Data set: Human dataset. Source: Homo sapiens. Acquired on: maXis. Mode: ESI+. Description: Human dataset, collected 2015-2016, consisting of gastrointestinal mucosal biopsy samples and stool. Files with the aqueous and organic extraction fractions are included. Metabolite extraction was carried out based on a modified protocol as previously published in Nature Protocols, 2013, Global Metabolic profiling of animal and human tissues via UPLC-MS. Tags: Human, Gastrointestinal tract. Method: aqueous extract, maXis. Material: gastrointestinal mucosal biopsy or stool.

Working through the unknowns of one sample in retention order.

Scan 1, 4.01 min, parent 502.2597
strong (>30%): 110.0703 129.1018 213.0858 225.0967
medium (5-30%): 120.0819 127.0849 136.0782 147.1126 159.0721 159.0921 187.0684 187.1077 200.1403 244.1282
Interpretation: By mass alone: 110.0703 C5H8N3+. No formula scored well. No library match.

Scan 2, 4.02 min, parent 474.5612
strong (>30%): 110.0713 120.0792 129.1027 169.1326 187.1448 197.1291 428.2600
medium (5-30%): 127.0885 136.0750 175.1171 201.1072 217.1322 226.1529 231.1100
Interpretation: No formula scored well. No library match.

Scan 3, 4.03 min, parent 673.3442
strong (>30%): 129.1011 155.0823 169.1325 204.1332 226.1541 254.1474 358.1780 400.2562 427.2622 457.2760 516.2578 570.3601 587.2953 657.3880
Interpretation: No formula scored well. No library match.

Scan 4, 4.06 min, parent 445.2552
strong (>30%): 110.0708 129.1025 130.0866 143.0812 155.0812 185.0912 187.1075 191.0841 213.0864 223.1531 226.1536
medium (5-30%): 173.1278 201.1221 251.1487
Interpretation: By mass alone: 130.0866 C6H12NO2+. No formula scored well. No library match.

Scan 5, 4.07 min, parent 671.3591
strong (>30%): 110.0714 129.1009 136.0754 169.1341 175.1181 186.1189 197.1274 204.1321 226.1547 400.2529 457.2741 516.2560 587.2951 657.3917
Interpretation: By mass alone: 136.0754 C8H10NO+. No formula scored well. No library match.

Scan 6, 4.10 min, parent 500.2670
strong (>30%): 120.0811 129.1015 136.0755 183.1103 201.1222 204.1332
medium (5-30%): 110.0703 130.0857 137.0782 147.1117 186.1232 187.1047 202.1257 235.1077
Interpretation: By mass alone: 147.1117 C6H15N2O2+, 136.0755 C8H10NO+, 120.0811 C8H10N+, 110.0703 C5H8N3+. No formula scored well. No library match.

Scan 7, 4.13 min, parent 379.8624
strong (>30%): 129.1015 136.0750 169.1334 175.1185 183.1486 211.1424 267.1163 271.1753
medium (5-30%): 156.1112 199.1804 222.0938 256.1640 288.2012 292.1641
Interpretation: By mass alone: 169.1334 C9H17N2O+. No formula scored well. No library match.

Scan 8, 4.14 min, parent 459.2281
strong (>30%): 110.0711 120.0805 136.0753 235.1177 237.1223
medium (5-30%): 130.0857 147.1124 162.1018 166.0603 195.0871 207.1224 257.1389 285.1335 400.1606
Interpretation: By mass alone: 136.0753 C8H10NO+, 120.0805 C8H10N+. No formula scored well. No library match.

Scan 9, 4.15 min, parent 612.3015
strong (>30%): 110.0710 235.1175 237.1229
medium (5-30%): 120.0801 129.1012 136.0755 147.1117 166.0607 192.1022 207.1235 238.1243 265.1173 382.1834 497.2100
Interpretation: By mass alone: 147.1117 C6H15N2O2+, 136.0755 C8H10NO+, 120.0801 C8H10N+. No formula scored well. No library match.

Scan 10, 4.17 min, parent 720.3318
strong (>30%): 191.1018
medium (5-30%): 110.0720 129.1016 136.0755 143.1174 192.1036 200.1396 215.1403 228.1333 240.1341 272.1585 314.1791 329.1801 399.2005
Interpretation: By mass alone: 143.1174 C7H15N2O+, 136.0755 C8H10NO+. No formula scored well. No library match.

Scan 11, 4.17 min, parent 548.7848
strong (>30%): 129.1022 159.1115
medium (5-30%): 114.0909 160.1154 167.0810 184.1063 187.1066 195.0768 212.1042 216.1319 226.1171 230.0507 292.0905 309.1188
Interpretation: No formula scored well. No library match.

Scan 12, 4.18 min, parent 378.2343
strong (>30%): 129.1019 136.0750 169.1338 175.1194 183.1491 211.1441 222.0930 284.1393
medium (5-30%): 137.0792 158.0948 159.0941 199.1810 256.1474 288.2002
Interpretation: By mass alone: 169.1338 C9H17N2O+. No formula scored well. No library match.

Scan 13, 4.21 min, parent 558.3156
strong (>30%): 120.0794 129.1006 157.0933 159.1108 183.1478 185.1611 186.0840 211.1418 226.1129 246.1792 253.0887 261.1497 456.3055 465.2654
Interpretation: Tentative composition C26H50NNaO8P+. Another ion of the same compound would help confirm this.

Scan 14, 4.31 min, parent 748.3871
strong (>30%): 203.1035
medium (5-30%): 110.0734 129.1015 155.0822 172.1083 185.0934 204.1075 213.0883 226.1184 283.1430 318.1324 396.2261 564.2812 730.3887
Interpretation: No formula scored well. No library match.

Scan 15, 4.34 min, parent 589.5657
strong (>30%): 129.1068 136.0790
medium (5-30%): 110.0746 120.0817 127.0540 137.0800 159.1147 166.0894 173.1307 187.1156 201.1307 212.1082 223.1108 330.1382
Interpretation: By mass alone: 127.0540 C10H7+. No formula scored well. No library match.

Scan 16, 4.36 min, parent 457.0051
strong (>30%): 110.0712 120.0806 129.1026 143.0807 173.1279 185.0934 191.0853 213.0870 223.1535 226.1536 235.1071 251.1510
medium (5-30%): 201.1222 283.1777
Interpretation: By mass alone: 143.0807 C6H11N2O2+, 120.0806 C8H10N+. Tentative formulas, best first: C15H20BrClKN4O3+ (score 0.23, explains 79%). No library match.

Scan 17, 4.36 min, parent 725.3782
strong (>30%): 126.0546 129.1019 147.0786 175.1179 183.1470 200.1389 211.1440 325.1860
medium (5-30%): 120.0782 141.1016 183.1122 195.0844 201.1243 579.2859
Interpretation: By mass alone: 126.0546 C6H8NO2+. No formula scored well. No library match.

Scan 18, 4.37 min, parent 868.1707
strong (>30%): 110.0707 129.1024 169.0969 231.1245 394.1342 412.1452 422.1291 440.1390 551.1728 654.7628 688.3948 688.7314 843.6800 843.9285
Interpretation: No formula scored well. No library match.

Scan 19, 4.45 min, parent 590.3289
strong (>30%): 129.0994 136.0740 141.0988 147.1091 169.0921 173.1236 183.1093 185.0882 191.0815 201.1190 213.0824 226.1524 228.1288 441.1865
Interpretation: No formula scored well. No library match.

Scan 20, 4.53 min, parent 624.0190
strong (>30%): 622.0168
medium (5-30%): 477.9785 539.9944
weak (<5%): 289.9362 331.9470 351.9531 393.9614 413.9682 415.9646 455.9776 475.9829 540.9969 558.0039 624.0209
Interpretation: Likely inorganic or metal-containing ion.

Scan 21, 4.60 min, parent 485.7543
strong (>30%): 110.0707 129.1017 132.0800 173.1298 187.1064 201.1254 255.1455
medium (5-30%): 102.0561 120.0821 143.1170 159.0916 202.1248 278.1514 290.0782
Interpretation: By mass alone: 132.0800 C9H10N+, 110.0707 C5H8N3+. No formula scored well. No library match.

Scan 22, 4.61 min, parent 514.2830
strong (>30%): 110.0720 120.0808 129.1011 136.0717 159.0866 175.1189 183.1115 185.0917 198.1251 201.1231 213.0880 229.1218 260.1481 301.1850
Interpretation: By mass alone: 120.0808 C8H10N+. No formula scored well. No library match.

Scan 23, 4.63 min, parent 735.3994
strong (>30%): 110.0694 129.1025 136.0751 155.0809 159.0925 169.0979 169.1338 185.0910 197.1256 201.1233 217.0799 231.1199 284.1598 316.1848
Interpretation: By mass alone: 169.1338 C9H17N2O+. No formula scored well. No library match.

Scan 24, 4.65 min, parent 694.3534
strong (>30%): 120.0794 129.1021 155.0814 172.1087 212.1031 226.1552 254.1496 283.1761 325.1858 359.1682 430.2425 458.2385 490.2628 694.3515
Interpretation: Likely formula C35H47N7O8 ([M+H]+, ion C35H48N7O8+).
Peak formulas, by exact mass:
  m/z 694.3515 C35H48N7O8+ (precursor)
  m/z 458.2385 C23H32N5O5+
  m/z 283.1761 C13H23N4O3+
  m/z 254.1496 C12H20N3O3+
  m/z 155.0814 C7H11N2O2+
  m/z 120.0794 C8H10N+
Candidates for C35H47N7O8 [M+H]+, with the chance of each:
  CC(NC(=O)C(NC(=O)CNC(=O)C1CCCN1C(=O)CNC(=O)C(N)Cc1ccccc1)C(C)C)C(=O)NC(Cc1ccccc1)C(=O)O (in silico), p=0.22
  other, p=0.78

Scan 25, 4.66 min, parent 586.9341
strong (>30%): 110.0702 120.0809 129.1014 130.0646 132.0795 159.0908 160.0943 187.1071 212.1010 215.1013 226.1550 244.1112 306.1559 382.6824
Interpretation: By mass alone: 159.0908 C10H11N2+, 132.0795 C9H10N+, 130.0646 C9H8N+, 120.0809 C8H10N+, 110.0702 C5H8N3+. No formula scored well. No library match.

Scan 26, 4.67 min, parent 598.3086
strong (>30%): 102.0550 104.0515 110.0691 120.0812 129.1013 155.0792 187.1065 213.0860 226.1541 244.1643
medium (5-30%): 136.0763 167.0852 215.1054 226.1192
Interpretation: By mass alone: 120.0812 C8H10N+, 102.0550 C4H8NO2+. No formula scored well. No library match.

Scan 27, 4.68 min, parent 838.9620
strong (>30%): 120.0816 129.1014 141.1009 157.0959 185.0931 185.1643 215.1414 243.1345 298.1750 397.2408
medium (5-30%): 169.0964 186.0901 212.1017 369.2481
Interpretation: No formula scored well. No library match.

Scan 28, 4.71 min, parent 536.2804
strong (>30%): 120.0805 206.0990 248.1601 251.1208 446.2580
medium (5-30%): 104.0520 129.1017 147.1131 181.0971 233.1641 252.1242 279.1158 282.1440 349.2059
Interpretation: By mass alone: 120.0805 C8H10N+. No formula scored well. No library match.

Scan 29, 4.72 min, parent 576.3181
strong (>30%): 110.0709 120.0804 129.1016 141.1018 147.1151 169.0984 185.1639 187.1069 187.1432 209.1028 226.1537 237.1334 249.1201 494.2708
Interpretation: By mass alone: 120.0804 C8H10N+. No formula scored well. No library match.
